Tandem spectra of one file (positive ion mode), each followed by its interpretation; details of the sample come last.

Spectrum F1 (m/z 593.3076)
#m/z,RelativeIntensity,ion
593.313,17,C30H45N2O10+ precursor
413.244,62,C24H33N2O4+
396.217,100,C24H30NO4+
378.206,5,
340.229,4,C22H30NO2+
338.214,5,
266.986,5,
233.092,92,C12H13N2O3+
231.076,12,C12H11N2O3+
179.143,7,C12H19O+
175.148,7,C13H19+
160.076,24,C10H10NO+
146.060,7,C9H8NO+
127.039,7,C6H7O3+
Result: Ion formula probably C30H45N2O10+. (p = 0.70). RT = 4.7 min

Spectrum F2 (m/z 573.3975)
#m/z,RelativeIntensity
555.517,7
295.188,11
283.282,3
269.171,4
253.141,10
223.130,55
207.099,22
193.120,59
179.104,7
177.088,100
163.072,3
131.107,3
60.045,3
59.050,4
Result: No confident match or formula. RT = 7.8 min

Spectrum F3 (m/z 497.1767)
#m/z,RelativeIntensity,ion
335.124,100,C16H19N2O6+
317.113,34,C16H17N2O5+
299.103,4,
289.119,11,C15H17N2O4+
287.102,2,
274.109,2,
271.108,3,
246.113,10,C14H16NO3+
234.113,3,
218.118,11,C13H16NO2+
150.055,36,C8H8NO2+
140.071,2,
85.029,4,C4H5O2+
69.071,10,C5H9+
Result: C22H29N2O11+; most likely C22H28N2O11 as [M+H]+. No structure assigned. (p = 0.72). RT = 3.8 min

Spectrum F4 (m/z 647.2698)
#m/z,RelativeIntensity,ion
485.217,100,C27H33O8+
385.127,27,C21H21O7+
335.384,12,
335.348,7,
331.080,28,
238.789,5,
173.992,5,
86.100,4,
56.053,4,
50.039,4,
Result: Ion formula probably C33H43O13+. (p = 0.62). RT = 7.4 min

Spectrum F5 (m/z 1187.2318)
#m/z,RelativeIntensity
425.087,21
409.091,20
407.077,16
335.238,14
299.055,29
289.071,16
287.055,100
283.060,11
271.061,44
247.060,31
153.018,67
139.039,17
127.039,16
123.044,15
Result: By mass alone: 127.039 C6H7O3+, 123.044 C7H7O2+. RT = 4.2 min

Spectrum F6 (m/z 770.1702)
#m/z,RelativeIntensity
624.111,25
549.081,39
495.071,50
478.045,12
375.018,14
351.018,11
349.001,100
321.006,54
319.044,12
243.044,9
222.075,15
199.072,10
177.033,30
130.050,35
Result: Losses from the precursor: C6H10O4 to 624.111. By mass alone: 130.050 C5H8NO3+. RT = 3.6 min

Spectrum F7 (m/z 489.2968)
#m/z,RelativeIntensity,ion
489.296,54,C27H41N2O6+ precursor
472.269,67,C27H38NO6+
471.286,36,C27H39N2O5+
454.259,100,C27H36NO5+
436.249,17,C27H34NO4+
418.237,9,C27H32NO3+
416.281,18,C25H38NO4+
408.255,7,C26H34NO3+
398.269,23,C25H36NO3+
390.244,9,C26H32NO2+
204.066,10,C11H10NO3+
196.075,8,
160.076,8,C10H10NO+
146.060,8,C9H8NO+
Result: Ion formula probably C27H41N2O6+. (p = 0.73). RT = 5.4 min

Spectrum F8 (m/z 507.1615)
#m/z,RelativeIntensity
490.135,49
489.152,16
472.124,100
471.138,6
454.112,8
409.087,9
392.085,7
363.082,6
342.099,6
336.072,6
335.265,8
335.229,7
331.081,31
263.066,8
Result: Ranked ion formulas (unconfirmed): C23H27N2O11+ 0.80. Under C23H27N2O11+: assigned ions: 490.135 C23H24NO11+, 489.152 C23H25N2O10+, 472.124 C23H22NO10+, 409.087 C17H17N2O10+, 363.082 C16H15N2O8+, 342.099 C18H16NO6+, 336.072 C15H14NO8+, 331.081 C17H15O7+, 263.066 C12H11N2O5+. Losses from the precursor: NH3 to 490.135, H2O to 489.152, H2O + NH3 to 472.124. RT = 4.3 min

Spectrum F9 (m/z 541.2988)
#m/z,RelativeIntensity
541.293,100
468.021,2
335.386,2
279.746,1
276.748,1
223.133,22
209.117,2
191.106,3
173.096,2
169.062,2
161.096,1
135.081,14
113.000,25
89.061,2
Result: Ranked ion formulas (unconfirmed): C26H46NaO10+ 0.30. By mass alone: 89.061 C4H9O2+. RT = 7.5 min

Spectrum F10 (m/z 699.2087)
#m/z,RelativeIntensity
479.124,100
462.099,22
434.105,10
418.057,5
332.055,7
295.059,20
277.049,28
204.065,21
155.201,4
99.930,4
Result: Ion formula probably C29H35ClF3N8O5S+. (p = 0.65). RT = 2.3 min

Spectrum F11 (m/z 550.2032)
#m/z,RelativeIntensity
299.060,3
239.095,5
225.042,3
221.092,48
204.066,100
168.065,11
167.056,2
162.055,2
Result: Ranked ion formulas (unconfirmed): C25H32N3O11+ 0.18. RT = 2.3 min

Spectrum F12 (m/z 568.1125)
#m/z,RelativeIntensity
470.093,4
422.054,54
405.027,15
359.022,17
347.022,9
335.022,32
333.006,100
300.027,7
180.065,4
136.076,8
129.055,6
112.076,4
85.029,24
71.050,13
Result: Ranked ion formulas (unconfirmed): C24H26NO13S+ 0.90. Under C24H26NO13S+: fragment formulas: 422.054 C18H16NO9S+, 405.027 C18H13O9S+, 359.022 C17H11O7S+, 347.022 C16H11O7S+, 335.022 C15H11O7S+, 333.006 C15H9O7S+, 180.065 C9H10NO3+, 129.055 C6H9O3+, 85.029 C4H5O2+, 71.050 C4H7O+. Losses from the precursor: C6H10O4 to 422.054. RT = 4.2 min

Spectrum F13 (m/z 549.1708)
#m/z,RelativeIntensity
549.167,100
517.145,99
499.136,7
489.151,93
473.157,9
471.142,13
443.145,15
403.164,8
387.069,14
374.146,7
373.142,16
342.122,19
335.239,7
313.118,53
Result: Ranked ion formulas (unconfirmed): C25H29N2O12+ 0.34. Losses from the precursor: CH4O to 517.145, C2H4O2 to 489.151, C6H8O6 to 373.142. RT = 4.2 min

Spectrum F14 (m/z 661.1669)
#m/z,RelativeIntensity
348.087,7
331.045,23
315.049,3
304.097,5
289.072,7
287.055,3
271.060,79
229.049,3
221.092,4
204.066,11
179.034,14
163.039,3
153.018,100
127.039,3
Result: Ranked ion formulas (unconfirmed): C33H29N2O13+ 0.09. RT = 3.8 min

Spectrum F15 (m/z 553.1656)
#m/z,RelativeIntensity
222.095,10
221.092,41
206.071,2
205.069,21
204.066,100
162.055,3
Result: Ion formula probably C27H30NaO11+. Another ion of the same compound would help confirm this. Much of the strong signal is not assigned to this ion. RT = 1.9 min

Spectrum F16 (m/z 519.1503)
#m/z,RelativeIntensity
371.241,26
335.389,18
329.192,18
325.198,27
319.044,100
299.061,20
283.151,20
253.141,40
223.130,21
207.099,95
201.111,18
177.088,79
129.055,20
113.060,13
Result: No annotation. RT = 7.2 min

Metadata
Organism: Cercis canadensis
MS platform: Orbitrap Fusion
Setting: botanical garden, adult live plants
Title: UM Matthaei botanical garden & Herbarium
